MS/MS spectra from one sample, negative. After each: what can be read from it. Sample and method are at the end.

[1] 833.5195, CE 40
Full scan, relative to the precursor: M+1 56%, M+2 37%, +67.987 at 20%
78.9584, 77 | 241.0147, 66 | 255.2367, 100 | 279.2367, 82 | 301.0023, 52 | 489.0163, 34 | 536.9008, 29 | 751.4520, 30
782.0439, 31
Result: The ion is C43H78O13P-. Some main peaks are unassigned, so the spectrum may be mixed. Retention time: 439 s.

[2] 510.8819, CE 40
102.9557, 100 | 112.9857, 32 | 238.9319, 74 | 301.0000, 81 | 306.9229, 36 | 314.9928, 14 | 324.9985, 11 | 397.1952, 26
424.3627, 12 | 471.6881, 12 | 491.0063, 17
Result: Likely inorganic or metal-containing ion. The spectrum may be mixed. Retention time: 439 s.

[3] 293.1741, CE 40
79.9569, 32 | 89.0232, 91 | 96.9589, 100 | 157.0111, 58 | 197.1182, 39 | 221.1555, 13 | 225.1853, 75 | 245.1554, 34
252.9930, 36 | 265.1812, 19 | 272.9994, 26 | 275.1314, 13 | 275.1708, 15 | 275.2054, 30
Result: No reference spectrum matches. No confident formula. The spectrum may be mixed. Retention time: 439 s.

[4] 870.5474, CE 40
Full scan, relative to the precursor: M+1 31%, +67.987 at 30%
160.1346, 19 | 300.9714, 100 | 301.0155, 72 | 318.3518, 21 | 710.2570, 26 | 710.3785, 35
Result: Tentative composition C44H82NNaO12P-. This ion alone may not settle the call. Retention time: 439 s.

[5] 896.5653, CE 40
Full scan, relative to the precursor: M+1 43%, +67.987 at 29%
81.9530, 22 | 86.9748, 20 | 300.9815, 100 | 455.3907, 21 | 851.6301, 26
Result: Tentative composition C46H84NNaO12P-. This ion alone may not settle the call. Retention time: 439 s.

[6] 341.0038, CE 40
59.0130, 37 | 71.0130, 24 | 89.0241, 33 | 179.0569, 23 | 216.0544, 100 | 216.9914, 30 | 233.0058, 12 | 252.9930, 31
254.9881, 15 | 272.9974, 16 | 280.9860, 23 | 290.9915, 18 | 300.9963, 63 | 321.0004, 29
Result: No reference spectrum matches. No confident formula. The spectrum may be mixed. Retention time: 439 s.

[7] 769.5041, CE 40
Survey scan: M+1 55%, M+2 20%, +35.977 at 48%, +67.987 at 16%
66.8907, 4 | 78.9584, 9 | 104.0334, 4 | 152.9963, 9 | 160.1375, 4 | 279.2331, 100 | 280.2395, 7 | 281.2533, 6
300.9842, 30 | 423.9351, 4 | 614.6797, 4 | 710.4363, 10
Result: The ion is C42H74O10P-. This scan alone may not settle the call. Retention time: 440 s.

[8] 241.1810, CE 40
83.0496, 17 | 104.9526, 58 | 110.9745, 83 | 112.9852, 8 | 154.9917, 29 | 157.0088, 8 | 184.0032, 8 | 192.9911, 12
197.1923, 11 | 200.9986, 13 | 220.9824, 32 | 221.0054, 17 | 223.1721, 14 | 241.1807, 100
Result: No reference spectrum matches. No confident formula. The spectrum may be mixed. Retention time: 440 s.

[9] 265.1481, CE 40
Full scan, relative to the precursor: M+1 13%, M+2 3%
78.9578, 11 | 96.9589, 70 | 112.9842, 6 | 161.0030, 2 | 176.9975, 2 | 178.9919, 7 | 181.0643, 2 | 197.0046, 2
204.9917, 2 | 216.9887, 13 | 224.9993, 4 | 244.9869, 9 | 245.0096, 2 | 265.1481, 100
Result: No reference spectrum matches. Tentative formulas, best first: C12H25O4S- 0.25. Retention time: 440 s.

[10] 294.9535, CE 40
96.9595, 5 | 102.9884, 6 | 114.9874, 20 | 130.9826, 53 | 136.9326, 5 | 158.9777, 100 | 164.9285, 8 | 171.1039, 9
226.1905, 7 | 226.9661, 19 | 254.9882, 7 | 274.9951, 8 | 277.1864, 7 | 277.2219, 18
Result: Likely inorganic or metal-containing ion. The spectrum may be mixed. Retention time: 441 s.

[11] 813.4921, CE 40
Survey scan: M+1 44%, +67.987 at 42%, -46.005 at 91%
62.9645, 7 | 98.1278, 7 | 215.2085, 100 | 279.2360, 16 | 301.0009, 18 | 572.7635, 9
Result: Tentative composition C43H74O12P-. This ion alone may not settle the call. Some main peaks are unassigned, so the spectrum may be mixed. Retention time: 441 s.

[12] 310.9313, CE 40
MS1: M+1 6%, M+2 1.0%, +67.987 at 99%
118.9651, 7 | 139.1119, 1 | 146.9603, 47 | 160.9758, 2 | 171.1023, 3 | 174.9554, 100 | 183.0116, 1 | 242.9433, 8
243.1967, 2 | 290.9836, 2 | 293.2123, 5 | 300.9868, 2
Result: Likely inorganic or metal-containing ion. Retention time: 441 s.

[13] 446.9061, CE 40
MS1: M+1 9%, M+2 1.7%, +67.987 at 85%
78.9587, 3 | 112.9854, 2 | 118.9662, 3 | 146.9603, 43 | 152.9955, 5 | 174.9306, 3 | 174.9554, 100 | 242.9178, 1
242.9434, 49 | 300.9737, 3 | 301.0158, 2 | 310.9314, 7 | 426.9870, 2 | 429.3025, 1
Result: Likely inorganic or metal-containing ion. Retention time: 441 s.

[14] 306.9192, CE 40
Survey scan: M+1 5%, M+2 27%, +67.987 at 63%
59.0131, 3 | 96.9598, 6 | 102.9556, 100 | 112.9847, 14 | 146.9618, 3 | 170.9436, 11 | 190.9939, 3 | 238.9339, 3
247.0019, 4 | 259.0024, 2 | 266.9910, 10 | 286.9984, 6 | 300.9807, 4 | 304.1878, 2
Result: Likely inorganic or metal-containing ion. Retention time: 441 s.

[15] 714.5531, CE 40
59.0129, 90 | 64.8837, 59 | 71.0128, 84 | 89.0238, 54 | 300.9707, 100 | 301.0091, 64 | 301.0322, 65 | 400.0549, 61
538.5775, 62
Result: Tentative composition C40H76NO9-. Some main peaks are unassigned, so the spectrum may be mixed. The spectrum may be mixed. Retention time: 441 s.

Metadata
Organism or sample type: Triticum aestivum
Acquired on: Thermo Q Exactive HF-X Orbitrap
This injection: strain: Zhoumai 22; material: grain; extract: 80% methanol; method: negative polarity, C18; chromatography: Reversed phase; Thermo Hypersil GOLD C18 (100 x 2.1mm, 1.9um); sample source: wheat grains
Data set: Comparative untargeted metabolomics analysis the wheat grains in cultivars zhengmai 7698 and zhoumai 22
